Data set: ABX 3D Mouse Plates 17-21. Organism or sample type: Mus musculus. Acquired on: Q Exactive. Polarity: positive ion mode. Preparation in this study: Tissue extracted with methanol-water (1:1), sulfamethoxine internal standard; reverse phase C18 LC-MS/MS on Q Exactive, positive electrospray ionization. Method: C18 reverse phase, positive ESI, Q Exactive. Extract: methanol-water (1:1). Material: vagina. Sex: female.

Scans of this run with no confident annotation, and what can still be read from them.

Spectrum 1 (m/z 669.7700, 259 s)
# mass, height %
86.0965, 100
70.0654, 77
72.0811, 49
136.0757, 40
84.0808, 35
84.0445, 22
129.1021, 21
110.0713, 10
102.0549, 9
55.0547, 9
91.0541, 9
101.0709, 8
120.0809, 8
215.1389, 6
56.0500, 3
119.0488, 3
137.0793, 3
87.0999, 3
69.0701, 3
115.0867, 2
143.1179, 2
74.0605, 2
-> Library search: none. No formula scored well.

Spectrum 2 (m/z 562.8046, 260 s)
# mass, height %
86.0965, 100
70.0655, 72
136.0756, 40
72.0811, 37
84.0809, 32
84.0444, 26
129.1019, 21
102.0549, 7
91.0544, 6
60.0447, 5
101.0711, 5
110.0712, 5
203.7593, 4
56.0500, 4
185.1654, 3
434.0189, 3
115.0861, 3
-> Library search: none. No formula scored well.

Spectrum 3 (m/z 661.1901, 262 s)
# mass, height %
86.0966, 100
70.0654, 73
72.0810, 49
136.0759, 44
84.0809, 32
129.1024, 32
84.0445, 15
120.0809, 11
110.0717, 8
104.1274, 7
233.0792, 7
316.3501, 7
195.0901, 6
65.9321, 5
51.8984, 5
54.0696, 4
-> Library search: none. No formula scored well.

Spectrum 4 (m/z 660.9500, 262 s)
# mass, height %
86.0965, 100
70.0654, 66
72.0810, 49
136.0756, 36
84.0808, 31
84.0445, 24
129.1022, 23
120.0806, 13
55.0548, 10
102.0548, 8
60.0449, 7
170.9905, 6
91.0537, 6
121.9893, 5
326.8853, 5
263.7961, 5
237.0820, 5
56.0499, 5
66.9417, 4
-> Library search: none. No formula scored well.

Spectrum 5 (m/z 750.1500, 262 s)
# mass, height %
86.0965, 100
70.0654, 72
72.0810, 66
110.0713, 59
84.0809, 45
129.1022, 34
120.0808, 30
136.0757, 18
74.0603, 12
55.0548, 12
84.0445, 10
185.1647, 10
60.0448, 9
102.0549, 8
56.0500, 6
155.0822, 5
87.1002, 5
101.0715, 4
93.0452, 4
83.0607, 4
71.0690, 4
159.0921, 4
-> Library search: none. No formula scored well.

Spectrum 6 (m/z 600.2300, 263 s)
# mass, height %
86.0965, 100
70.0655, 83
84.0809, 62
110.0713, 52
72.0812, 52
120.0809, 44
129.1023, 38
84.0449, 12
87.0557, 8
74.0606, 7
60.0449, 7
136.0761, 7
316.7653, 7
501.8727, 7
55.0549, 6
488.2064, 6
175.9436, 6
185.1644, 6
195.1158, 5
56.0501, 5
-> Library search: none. No formula scored well.

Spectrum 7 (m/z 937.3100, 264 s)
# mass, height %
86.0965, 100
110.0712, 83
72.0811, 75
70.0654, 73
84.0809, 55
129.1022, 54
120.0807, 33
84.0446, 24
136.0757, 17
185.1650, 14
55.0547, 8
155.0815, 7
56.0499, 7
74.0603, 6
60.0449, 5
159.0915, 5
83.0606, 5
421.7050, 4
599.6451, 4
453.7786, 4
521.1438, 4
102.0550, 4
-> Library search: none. No formula scored well.

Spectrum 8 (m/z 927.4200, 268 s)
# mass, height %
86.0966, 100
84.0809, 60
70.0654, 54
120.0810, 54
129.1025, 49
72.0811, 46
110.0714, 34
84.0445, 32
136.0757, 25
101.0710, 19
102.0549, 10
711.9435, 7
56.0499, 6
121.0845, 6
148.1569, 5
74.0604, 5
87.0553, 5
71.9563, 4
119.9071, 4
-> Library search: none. No formula scored well.

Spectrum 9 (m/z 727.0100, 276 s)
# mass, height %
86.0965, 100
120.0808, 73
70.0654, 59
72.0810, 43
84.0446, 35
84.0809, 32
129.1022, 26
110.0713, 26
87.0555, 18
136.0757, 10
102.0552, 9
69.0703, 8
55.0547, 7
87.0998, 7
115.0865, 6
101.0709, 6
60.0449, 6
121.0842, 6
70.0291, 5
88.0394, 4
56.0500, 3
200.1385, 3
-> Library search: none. No formula scored well.

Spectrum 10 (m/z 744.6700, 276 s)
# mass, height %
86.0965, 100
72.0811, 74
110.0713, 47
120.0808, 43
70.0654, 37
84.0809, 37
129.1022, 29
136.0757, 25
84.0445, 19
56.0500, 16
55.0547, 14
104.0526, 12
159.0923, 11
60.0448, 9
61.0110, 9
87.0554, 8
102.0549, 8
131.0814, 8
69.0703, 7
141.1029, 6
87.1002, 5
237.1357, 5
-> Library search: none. No formula scored well.

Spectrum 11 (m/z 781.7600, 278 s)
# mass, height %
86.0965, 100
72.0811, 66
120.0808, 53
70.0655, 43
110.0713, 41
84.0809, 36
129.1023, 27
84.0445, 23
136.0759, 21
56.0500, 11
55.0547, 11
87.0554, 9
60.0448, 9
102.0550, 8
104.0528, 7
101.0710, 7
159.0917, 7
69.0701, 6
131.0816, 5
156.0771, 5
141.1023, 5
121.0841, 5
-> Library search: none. No formula scored well.

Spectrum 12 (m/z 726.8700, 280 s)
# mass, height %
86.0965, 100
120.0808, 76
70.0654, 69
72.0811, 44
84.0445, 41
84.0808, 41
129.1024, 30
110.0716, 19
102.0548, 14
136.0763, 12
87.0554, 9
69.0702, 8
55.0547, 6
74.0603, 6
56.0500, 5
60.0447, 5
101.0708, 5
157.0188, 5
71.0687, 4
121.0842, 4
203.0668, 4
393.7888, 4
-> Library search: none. No formula scored well.

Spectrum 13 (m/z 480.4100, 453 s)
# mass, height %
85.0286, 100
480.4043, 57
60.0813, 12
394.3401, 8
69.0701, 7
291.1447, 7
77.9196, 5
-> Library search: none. No formula scored well.

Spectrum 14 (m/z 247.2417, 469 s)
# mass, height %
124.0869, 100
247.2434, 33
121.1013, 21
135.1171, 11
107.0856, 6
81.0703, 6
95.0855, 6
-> Tentative composition C18H31+. This scan alone may not settle the call. Much of the strong signal is not assigned to this ion.
